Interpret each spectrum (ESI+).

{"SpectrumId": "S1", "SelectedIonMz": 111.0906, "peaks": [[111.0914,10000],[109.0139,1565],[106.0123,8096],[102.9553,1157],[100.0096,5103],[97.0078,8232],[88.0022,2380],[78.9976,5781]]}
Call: Tentative composition C6H11N2+. Some main peaks are unassigned, so the spectrum may be mixed. Retention time: 779 s.

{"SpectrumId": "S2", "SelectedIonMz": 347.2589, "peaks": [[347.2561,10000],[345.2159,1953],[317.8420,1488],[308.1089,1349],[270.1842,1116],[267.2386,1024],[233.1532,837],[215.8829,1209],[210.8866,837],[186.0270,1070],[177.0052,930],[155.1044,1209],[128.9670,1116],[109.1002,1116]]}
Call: Tentative composition C20H36NaO3+. A better scan would help confirm this. Retention time: 612 s.

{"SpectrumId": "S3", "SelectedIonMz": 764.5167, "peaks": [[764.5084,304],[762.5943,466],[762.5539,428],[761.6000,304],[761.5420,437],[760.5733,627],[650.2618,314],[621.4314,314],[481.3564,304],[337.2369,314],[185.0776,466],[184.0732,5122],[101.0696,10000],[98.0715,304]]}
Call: Ion formula C43H75NO8P+; adduct and structure open. Retention time: 726 s.

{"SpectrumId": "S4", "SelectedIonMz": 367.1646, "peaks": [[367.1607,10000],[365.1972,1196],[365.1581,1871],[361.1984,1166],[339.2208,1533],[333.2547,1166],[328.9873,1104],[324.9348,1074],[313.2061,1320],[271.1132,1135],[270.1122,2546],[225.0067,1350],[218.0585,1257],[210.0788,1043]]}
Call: Tentative composition C19H24N2NaO4+. A better scan would help confirm this. Retention time: 235 s.

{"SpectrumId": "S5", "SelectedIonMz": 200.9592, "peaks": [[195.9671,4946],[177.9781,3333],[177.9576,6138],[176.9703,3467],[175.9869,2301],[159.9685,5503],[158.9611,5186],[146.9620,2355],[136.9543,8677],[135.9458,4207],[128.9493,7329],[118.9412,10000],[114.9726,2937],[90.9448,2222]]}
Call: Likely inorganic or metal-containing ion. A better scan would help confirm this. Confidence 0.77. Retention time: 900 s.

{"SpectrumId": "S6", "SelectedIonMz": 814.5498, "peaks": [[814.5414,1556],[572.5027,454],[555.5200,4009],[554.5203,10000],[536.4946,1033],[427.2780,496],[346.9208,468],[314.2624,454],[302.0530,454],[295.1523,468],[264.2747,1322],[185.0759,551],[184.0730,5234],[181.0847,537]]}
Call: Probably PI-Cer 34:0;O4, C40H80NO13P, as [M+H]+. Confidence 0.75. Retention time: 564 s.
Annotated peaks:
181.0847 = C10H13O3+
184.0730 = C5H15NO4P+
295.1523 = C16H23O5+
302.0530 = C11H12NO9+
572.5027 = C37H66NO3+
814.5414 = C40H81NO13P+ (precursor)

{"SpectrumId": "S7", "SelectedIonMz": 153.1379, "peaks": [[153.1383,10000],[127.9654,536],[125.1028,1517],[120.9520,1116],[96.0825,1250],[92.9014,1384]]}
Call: Tentative composition C9H17N2+. Retention time: 627 s.

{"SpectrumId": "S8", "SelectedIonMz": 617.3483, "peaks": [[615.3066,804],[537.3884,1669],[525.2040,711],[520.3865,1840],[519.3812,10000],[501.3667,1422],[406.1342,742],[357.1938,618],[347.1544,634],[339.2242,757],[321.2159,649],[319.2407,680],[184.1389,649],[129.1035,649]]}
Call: Likely formula C30H52N2O9S ([M+H]+, ion C30H53N2O9S+). Class: Steroids and steroid derivatives. A better scan would help confirm this. Confidence 0.92. Retention time: 251 s.
Chance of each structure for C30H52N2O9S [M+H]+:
0.10 CC(CCC(=O)NC(CCCCN)C(=O)O)C1CCC2C3C(O)CC4CC(OS(=O)(=O)O)CCC4(C)C3CC(O)C12C (in silico)
0.90 something else
Annotated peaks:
129.1035 = C6H13N2O+
321.2159 = C18H29N2O3+
347.1544 = C16H27O6S+
519.3812 = C30H51N2O5+ (loss of H2O4S)
537.3884 = C30H53N2O6+ (loss of SO3)

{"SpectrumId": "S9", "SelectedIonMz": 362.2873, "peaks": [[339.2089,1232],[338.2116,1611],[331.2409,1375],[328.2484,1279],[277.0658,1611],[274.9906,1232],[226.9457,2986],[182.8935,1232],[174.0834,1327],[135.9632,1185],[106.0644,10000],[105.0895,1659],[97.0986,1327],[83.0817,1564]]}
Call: Small ions: 105.0895 C5H13O2+. Retention time: 766 s.

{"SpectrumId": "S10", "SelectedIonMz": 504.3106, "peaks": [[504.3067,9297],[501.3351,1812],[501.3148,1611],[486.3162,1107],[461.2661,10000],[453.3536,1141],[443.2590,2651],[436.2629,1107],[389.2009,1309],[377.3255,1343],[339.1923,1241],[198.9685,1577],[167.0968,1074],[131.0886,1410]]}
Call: Ion formula C23H48NNaO7P+; adduct and structure open. A better scan would help confirm this. Retention time: 504 s.

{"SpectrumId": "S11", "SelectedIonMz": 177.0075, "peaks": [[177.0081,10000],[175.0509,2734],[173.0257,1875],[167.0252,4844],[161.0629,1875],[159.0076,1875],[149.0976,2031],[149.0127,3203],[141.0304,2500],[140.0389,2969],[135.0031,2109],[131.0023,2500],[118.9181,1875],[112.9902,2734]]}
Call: Precursor loses CO to 149.0127, HCl to 141.0304, CH2O2 to 131.0023, CH2O2 + H2O to 112.9902. Retention time: 142 s.

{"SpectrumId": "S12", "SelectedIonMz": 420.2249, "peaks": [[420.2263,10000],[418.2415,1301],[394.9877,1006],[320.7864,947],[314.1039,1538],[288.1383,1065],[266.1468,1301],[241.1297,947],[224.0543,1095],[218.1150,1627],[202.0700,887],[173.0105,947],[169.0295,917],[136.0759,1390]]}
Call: Likely formula C20H29N5O5 ([M+H]+, ion C20H30N5O5+). A better scan would help confirm this. Confidence 0.80. Retention time: 134 s.
Chance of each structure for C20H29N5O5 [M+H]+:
0.16 NC(N)=NCCCCC(=O)NC(Cc1ccc(O)cc1)C(=O)N1CCCC1C(=O)O (in silico)
0.84 something else
Annotated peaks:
136.0759 = C8H10NO+
241.1297 = C10H17N4O3+
420.2263 = C20H30N5O5+ (precursor)

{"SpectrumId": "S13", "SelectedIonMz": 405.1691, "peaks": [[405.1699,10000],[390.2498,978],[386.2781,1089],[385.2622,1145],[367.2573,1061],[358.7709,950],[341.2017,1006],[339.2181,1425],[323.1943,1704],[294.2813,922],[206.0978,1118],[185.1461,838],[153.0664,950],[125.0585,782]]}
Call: Unassigned. Retention time: 349 s.

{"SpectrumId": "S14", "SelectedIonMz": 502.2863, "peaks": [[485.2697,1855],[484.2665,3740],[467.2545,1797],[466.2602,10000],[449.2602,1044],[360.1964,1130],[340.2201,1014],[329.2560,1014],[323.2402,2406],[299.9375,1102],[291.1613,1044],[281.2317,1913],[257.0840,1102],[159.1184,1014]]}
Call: [M+H]+ of C25H43NO7S; a weak lead is CC(CC(=O)NCCS(=O)(=O)O)C1CCC2C3C(O)CC4CC(O)CCC4(C)C3CC(O)C12C or something close to it. Confidence 0.58. Retention time: 209 s.
Chance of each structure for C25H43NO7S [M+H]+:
0.14 CC(CC(=O)NCCS(=O)(=O)O)C1CCC2C3C(O)CC4CC(O)CCC4(C)C3CC(O)C12C
0.03 CC12CCC(O)CC1CC(O)C1C2CC(O)C2(C)C(CCCC(=O)NCCS(=O)(=O)O)CCC12
0.83 something else
Annotated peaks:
257.0840 = C12H17O4S+
281.2317 = C18H33S+
466.2602 = C25H40NO5S+ (loss of 2 H2O)

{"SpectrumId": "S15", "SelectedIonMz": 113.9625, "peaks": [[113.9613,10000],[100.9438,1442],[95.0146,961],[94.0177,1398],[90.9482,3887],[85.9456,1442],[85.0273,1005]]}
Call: Likely inorganic or metal-containing ion. Confidence 0.80. Retention time: 179 s.

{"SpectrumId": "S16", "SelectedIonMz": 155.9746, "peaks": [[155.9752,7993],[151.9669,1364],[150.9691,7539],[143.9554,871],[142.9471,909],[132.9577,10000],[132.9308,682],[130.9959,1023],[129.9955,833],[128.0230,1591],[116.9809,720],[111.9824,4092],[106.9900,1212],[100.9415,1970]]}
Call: Likely inorganic or metal-containing ion. Confidence 0.80. Retention time: 91 s.

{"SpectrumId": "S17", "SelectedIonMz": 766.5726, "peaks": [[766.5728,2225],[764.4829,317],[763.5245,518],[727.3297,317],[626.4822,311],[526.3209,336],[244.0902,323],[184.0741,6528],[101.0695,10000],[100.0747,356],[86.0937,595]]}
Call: Ion formula C44H81NO7P+; adduct and structure open. Retention time: 736 s.

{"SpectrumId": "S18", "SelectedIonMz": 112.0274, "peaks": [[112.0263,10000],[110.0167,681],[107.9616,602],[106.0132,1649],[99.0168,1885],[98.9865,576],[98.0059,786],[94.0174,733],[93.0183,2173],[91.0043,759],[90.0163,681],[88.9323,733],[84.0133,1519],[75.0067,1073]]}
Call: Precursor loses H2O to 94.0174. Retention time: 446 s.

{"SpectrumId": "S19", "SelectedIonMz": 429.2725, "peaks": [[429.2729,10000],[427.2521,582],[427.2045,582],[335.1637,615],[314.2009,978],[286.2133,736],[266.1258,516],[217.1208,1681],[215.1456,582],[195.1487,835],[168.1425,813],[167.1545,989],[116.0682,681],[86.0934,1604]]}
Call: Tentative composition C20H37N4O6+. A better scan would help confirm this. Confidence 0.81. Retention time: 138 s.
Annotated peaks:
167.1545 = C10H19N2+
195.1487 = C11H19N2O+
217.1208 = C14H17O2+
429.2729 = C20H37N4O6+ (precursor)

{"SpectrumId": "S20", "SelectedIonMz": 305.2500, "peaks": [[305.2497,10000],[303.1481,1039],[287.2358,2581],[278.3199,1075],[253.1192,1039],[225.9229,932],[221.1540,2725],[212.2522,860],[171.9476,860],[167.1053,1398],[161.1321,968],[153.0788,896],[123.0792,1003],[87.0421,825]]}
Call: Likely formula C20H32O2 ([M+H]+, ion C20H33O2+). Retention time: 589 s.

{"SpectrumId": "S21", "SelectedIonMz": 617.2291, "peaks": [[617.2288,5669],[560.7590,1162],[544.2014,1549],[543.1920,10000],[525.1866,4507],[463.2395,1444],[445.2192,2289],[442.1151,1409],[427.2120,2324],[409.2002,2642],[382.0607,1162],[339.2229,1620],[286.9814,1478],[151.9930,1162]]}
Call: Candidate ion formulas, none certain: C28H43O11P2+ (score 0.18, explains 88%). Retention time: 284 s.

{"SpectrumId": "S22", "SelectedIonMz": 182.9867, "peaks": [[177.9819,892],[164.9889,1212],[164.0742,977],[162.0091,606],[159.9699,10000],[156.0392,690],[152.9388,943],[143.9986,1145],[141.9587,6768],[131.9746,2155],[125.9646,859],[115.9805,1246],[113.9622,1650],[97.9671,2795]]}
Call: Likely inorganic or metal-containing ion. Confidence 0.80. Retention time: 189 s.

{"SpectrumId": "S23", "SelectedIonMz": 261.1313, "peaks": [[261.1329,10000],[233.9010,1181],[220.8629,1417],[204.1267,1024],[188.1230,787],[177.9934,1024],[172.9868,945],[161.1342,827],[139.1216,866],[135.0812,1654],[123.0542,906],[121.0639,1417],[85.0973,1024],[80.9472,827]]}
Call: Tentative composition C12H21O6+. May be an in-source fragment. Retention time: 774 s.

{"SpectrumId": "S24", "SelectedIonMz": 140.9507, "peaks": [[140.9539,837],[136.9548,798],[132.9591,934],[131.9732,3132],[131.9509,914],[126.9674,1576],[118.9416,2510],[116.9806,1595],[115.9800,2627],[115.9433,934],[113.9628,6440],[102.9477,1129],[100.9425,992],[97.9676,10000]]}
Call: Likely inorganic or metal-containing ion. Confidence 0.80. Retention time: 900 s.

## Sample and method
Organism: Mus musculus
MS platform: maXis
Preparation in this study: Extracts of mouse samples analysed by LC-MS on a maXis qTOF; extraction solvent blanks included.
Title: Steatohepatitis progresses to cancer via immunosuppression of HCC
Keywords: HCC, NAFLD, NASH
